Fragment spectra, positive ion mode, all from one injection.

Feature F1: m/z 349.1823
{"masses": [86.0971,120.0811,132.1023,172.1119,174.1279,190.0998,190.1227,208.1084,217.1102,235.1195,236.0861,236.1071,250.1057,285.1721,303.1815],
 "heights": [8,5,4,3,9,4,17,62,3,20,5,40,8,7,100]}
Fragments with one fitting formula: 86.0971 C5H12N+. No confident formula. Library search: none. tR 5.2 min.

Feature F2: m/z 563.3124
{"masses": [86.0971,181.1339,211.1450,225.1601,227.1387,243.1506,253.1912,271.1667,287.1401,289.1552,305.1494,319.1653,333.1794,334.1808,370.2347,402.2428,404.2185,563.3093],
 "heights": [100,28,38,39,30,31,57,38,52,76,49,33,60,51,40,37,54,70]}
Fragments with one fitting formula: 86.0971 C5H12N+. No confident formula. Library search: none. tR 5.3 min.

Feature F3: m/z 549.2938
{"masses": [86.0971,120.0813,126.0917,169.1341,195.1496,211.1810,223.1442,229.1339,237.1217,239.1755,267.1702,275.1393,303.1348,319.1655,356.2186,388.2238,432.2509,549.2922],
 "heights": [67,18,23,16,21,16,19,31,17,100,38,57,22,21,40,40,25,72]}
Fragments with one fitting formula: 169.1341 C9H17N2O+, 126.0917 C7H12NO+, 120.0813 C8H10N+, 86.0971 C5H12N+. No confident formula. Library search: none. tR 5.0 min.

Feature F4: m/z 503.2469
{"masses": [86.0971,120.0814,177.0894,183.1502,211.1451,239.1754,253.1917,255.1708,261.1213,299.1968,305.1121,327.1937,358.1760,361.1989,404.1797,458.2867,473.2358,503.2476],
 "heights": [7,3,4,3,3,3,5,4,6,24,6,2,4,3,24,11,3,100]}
C23H36N4NaO7+; most likely C23H36N4O7 as [M+Na]+. No structure assigned. This ion alone may not settle the call. tR 5.5 min.
Assigned peaks: m/z 86.0971 C5H12N+ | m/z 120.0814 C8H10N+ | m/z 177.0894 C9H14NaO2+ | m/z 183.1502 C10H19N2O+ | m/z 239.1754 C13H23N2O2+ | m/z 253.1917 C14H25N2O2+ | m/z 255.1708 C13H23N2O3+ | m/z 261.1213 C12H18N2NaO3+ | m/z 299.1968 C15H27N2O4+ | m/z 404.1797 C18H27N3NaO6+ loss of C5H9NO | m/z 473.2358 C22H34N4NaO6+ loss of CH2O | m/z 503.2476 C23H36N4NaO7+ precursor

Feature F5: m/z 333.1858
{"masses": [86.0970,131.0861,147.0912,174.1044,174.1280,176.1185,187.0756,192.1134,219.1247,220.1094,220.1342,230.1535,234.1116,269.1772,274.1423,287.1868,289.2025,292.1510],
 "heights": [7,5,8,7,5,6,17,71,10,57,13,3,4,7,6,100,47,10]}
Fragments with one fitting formula: 174.1280 C12H16N+, 86.0970 C5H12N+. No confident formula. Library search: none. tR 5.3 min.

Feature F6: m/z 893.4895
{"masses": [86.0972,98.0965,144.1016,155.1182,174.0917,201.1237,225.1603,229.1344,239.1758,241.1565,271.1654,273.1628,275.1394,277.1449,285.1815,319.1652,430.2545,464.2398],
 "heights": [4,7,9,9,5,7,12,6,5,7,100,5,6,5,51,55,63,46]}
Fragments with one fitting formula: 155.1182 C8H15N2O+, 98.0965 C6H12N+. No confident formula. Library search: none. tR 5.8 min.

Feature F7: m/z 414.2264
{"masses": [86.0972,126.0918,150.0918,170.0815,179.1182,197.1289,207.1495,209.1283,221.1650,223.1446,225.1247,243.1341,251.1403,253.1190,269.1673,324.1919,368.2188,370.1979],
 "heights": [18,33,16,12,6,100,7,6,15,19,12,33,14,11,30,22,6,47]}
Fragments with one fitting formula: 170.0815 C8H12NO3+, 150.0918 C9H12NO+, 126.0918 C7H12NO+, 86.0972 C5H12N+. No confident formula. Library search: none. tR 5.7 min.

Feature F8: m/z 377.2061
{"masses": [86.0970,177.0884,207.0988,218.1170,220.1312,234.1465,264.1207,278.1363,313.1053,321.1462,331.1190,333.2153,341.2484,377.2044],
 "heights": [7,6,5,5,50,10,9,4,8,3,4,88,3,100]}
Best ion formula, uncertain: C18H30N2NaO5+. tR 5.8 min.
Assigned peaks: m/z 86.0970 C5H12N+ | m/z 177.0884 C9H14NaO2+ | m/z 218.1170 C13H16NO2+ loss of C5H14NNaO3 | m/z 220.1312 C11H19NNaO2+ loss of C7H11NO3 | m/z 234.1465 C12H21NNaO2+ loss of C6H9NO3 | m/z 264.1207 C12H19NNaO4+ loss of C6H11NO | m/z 278.1363 C13H21NNaO4+ loss of C5H9NO | m/z 333.2153 C17H30N2NaO3+ loss of CO2 | m/z 377.2044 C18H30N2NaO5+ precursor

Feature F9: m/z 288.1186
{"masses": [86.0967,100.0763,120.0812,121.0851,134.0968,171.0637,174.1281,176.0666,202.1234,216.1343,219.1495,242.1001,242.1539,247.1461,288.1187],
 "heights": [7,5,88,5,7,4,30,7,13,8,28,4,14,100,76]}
Fragments with one fitting formula: 174.1281 C12H16N+, 134.0968 C9H12N+, 120.0812 C8H10N+, 100.0763 C5H10NO+, 86.0967 C5H12N+. No confident formula. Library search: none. tR 5.8 min.

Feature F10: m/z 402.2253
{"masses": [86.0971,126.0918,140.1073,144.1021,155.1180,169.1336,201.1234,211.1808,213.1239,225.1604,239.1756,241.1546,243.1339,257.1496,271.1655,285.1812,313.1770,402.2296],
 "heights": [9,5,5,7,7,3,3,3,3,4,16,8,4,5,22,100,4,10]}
Fragments with one fitting formula: 126.0918 C7H12NO+, 86.0971 C5H12N+. No confident formula. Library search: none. tR 5.1 min.

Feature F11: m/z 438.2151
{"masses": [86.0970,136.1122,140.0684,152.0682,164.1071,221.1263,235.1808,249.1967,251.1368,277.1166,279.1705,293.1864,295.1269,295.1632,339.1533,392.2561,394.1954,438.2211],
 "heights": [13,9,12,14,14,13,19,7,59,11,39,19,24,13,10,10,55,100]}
Fragments with one fitting formula: 136.1122 C9H14N+, 86.0970 C5H12N+. No confident formula. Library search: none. tR 5.5 min.

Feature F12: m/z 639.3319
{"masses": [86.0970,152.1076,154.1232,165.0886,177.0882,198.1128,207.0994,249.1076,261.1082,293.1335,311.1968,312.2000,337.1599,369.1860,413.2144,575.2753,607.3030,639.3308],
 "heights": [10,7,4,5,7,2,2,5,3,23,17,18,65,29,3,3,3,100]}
Fragments with one fitting formula: 154.1232 C9H16NO+, 152.1076 C9H14NO+, 86.0970 C5H12N+. No confident formula. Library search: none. tR 5.3 min.

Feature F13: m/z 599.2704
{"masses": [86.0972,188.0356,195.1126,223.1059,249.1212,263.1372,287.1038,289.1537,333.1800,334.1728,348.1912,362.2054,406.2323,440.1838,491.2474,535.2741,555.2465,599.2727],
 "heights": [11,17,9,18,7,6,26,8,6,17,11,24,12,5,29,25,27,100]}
Fragments with one fitting formula: 86.0972 C5H12N+. No confident formula. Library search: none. tR 5.3 min.

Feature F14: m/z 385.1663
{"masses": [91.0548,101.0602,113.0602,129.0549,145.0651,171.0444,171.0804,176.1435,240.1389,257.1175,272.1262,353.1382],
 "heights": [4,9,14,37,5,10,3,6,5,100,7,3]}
Formula candidates: C22H25O6+ 0.53. Assuming C22H25O6+: peaks explained: 257.1175 C16H17O3+, 171.0444 C11H7O2+, 145.0651 C10H9O+, 129.0549 C6H9O3+, 113.0602 C6H9O2+, 101.0602 C5H9O2+. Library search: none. tR 5.9 min.

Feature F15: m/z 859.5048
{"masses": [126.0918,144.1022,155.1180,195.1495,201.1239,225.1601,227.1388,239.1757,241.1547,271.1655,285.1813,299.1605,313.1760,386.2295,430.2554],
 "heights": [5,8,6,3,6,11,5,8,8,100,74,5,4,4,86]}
Possibly a dimer of the ion at 430.2554. Fragments with one fitting formula: 144.1022 C7H14NO2+, 126.0918 C7H12NO+. No confident formula. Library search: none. tR 5.8 min.

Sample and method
Source: Alteromonas
Acquired on: Q Exactive
Extract: PPL SPE, not acidified
Medium: iron-supplemented medium
Genotype: wild type
Study: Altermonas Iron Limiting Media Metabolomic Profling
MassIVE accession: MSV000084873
